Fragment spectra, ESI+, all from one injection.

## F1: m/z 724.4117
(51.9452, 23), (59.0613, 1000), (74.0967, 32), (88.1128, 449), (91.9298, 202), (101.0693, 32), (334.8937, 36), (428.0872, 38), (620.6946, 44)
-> Small ions: 88.1128 C5H14N+, 59.0613 C2H7N2+. It comes off at 362 s.

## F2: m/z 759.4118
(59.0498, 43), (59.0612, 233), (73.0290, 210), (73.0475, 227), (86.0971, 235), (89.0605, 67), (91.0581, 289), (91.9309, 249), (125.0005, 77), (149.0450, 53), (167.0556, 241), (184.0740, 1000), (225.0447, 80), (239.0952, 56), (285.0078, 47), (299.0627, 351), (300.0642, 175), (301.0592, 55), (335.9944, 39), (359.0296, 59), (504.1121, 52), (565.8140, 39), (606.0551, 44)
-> Small ions: 86.0971 C5H12N+, 73.0290 C3H5O2+, 59.0612 C2H7N2+. It comes off at 362 s.

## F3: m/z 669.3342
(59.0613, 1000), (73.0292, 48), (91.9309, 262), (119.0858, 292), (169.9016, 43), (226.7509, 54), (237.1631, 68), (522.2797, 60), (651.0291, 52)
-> Small ions: 119.0858 C9H11+, 59.0613 C2H7N2+. It comes off at 362 s.

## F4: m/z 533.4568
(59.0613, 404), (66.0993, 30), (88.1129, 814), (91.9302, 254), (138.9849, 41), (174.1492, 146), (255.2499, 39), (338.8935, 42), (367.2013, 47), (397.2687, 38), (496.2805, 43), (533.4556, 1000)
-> The ion is C32H62NaO4+. Another ion of the same compound would help confirm this. Some main peaks are unassigned, so the spectrum may be mixed. It comes off at 363 s.

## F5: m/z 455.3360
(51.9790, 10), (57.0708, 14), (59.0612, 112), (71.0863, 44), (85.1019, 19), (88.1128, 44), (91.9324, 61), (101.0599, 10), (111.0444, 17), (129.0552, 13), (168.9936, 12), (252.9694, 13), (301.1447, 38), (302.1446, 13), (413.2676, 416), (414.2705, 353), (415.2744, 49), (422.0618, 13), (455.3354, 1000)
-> Tentative composition C24H48NaO6+. Another ion of the same compound would help confirm this. It comes off at 364 s.

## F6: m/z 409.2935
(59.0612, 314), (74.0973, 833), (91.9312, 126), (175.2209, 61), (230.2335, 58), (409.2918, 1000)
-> Small ions: 74.0973 C4H12N+, 59.0612 C2H7N2+. Candidate ion formulas, none certain: C20H37N6O3+, score 0.10. It comes off at 365 s.

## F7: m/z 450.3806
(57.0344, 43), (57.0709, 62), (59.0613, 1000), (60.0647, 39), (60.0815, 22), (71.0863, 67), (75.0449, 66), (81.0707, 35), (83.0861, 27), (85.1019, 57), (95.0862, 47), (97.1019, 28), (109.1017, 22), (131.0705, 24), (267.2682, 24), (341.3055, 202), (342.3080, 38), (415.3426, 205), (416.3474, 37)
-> Tentative composition C24H52NO6+. Some main peaks are unassigned, so the spectrum may be mixed. It comes off at 366 s.

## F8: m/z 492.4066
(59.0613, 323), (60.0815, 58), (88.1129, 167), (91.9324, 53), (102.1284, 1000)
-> Tentative composition C30H54NO4+. It comes off at 366 s.

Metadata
MS platform: Q-Exactive
Study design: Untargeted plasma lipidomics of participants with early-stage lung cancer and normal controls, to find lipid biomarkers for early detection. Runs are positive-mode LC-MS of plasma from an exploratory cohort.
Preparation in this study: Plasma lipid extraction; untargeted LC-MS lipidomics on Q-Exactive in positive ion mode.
Run type: pooled QC
Data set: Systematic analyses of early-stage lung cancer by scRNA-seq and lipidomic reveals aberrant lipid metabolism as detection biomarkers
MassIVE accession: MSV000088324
